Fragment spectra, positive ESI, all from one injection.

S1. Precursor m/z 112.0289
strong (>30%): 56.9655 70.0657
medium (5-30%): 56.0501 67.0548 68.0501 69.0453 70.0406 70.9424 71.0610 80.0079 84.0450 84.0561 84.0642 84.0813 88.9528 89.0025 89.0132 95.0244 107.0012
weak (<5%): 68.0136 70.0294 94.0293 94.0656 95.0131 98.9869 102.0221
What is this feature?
By mass alone: 95.0244 C4H3N2O+. Elutes at 24.8 min.

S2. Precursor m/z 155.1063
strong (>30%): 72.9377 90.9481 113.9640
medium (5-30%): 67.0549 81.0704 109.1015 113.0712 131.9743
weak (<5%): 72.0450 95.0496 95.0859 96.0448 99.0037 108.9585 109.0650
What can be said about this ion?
Ion C9H15O2+, likely [M+H]+ of C9H14O2; structure open. Much of the strong signal is not assigned to this ion. Elutes at 24.7 min.

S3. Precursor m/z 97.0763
strong (>30%): 97.0764 [C5H9N2+ precursor]
medium (5-30%): 56.0501 [C3H6N+] 69.0341 69.0453 [C3H5N2+] 80.0136 80.0500 [C5H6N+]
weak (<5%): 52.0189 [C3H2N+] 53.0393 [C4H5+] 55.0185 55.0549 [C4H7+] 55.9351 60.9870 64.0220 68.0501 [C4H6N+] 69.0704 70.0293 70.0406 70.0657 [C4H8N+] 71.0133 73.0271 78.0540 78.0952 78.9976 79.0547 81.9417 82.0531
Annotation?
Ion formula probably C5H9N2+. Elutes at 24.5 min.

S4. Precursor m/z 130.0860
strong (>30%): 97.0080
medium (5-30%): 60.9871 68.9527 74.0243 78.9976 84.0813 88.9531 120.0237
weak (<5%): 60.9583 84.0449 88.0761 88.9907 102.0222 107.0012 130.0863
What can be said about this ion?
Ion formula probably C6H12NO2+. Much of the strong signal is not assigned to this ion. Elutes at 24.9 min.

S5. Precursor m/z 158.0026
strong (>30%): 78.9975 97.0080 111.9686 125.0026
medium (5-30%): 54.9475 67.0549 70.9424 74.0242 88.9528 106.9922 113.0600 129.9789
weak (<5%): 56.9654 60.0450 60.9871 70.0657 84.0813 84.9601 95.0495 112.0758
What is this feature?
Unknown. Elutes at 24.9 min.

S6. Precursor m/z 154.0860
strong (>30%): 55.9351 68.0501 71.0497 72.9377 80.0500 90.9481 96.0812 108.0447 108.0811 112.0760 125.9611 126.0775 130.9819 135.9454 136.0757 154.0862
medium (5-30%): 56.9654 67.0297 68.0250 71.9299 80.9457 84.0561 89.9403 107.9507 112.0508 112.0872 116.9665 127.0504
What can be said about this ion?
Ion C8H12NO2+, likely [M+H]+ of C8H11NO2; structure open. Elutes at 24.8 min.

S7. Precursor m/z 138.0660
strong (>30%): 55.9351 69.0453 [C3H5N2+] 110.0714 [C5H8N3+] 128.9508 138.0661 [C6H8N3O+ precursor]
medium (5-30%): 54.0345 [C3H4N+] 67.0297 [C3H3N2+] 67.0549 [C5H7+] 68.0501 [C4H6N+] 78.9503 81.0453 [C4H5N2+] 82.0656 [C5H8N+] 83.0610 [C4H7N2+] 92.0500 93.0451 [C5H5N2+] 94.0655 95.0495 96.0448 [C5H6NO+] 96.0560 [C4H6N3+] 97.0400 [C4H5N2O+] 97.0763 110.0604 110.0966 111.0556 [C5H7N2O+] 114.9712 120.0446 120.0559 [C6H6N3+] 121.0285
What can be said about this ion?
Ion formula probably C6H8N3O+. Another ion of the same compound would help confirm this. Elutes at 24.9 min.

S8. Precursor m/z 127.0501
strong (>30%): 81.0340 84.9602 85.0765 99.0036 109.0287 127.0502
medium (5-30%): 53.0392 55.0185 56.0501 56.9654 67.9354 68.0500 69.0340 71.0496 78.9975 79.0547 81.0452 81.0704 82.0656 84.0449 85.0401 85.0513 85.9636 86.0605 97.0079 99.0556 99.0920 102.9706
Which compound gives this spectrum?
Ion C5H7N2O2+, likely [M+H]+ of C5H6N2O2; structure open. Elutes at 25.0 min.

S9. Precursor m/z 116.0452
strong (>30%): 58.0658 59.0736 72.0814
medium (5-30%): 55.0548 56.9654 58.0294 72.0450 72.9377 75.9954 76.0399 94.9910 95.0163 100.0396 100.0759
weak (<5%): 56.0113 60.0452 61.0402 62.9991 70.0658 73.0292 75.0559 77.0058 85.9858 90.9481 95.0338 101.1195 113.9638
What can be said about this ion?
Ion formula probably C3H6N3O2+. Much of the strong signal is not assigned to this ion. Elutes at 24.5 min.

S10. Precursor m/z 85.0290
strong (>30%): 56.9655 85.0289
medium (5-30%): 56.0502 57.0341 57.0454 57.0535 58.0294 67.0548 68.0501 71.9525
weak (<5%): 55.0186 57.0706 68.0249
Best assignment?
Ion C4H5O2+, likely [M+H]+ of C4H4O2; structure open. Elutes at 24.8 min.

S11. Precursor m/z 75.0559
strong (>30%): 58.0294 [C2H4NO+] 75.0559 [C2H7N2O+ precursor]
medium (5-30%): 56.9655 57.0454 [C2H5N2+]
Which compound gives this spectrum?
Ion formula probably C2H7N2O+. Elutes at 25.0 min.
Chance of each structure for C2H6N2O [M+H]+: Acethydrazide, CC(=O)NN, p=0.09 | 1-hydroxyaziridin-2-amine, NC1CN1O, p=0.09 | Methylurea, CNC(N)=O, p=0.06 | 3-aminoaziridin-2-ol, NC1NC1O, p=0.06 | other, p=0.70

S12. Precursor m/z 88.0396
strong (>30%): 60.0450 [C2H6NO+] 70.0657
medium (5-30%): 56.9654 71.0134 [C3H3O2+] 71.0497 88.0398 [C3H6NO2+ precursor]
weak (<5%): 53.0393
Annotation?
Ion C3H6NO2+, likely [M+H]+ of C3H5NO2; structure open. Elutes at 24.6 min.
Chance of each structure for C3H5NO2 [M+H]+: Dehydroalanine, C=C(N)C(=O)O, p=0.14 | 2-Oxazolidinone, O=C1NCCO1, p=0.14 | Pyruvamide, CC(=O)C(N)=O, p=0.12 | 2-iminiopropanoate, CC(=N)C(=O)O, p=0.06 | 3-hydroxy-3-methylaziridin-2-one, CC1(O)NC1=O, p=0.03 | other, p=0.51

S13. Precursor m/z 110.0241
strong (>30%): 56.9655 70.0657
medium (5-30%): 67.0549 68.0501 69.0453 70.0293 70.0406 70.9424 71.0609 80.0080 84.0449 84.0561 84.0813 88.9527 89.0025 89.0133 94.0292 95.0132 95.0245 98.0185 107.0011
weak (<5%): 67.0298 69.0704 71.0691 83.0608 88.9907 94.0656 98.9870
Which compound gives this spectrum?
By mass alone: 95.0132 C5H3O2+, 94.0292 C5H4NO+, 70.0293 C3H4NO+. Elutes at 24.5 min.

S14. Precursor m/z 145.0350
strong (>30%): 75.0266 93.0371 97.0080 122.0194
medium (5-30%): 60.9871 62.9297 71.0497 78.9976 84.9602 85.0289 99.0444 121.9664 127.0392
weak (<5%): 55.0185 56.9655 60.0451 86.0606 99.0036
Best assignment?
Unknown. Elutes at 24.9 min.

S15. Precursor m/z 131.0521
strong (>30%): 75.0266 [C3H7S+] 93.0371 [C3H9OS+]
medium (5-30%): 71.9298 84.9602 131.0524 [C6H11OS+ precursor]
weak (<5%): 56.9655 60.0452 72.9377 89.9404 97.0080 107.9507 125.9611
Identity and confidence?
Ion formula probably C6H11OS+. This spectrum alone may not be enough to confirm it. Elutes at 24.9 min.

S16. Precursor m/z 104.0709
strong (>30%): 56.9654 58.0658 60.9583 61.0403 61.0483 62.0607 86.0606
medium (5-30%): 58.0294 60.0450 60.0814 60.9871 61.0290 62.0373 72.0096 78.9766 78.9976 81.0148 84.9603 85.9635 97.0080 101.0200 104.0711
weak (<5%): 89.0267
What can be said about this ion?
Ion C4H10NO2+, likely [M+H]+ of C4H9NO2; structure open. Elutes at 24.6 min.

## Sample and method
Species: Arabidopsis thaliana
Mass spectrometer: Q Exactive
Treatment: wounding
Setting: ambient light
Material: leaves
Time: 0 h after wounding
Extract: methanol-water (1:1)
Genotype: wild type (Col)
Method: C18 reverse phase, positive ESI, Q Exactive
Data set: Athaliana WT mutant 0-6h positive mode
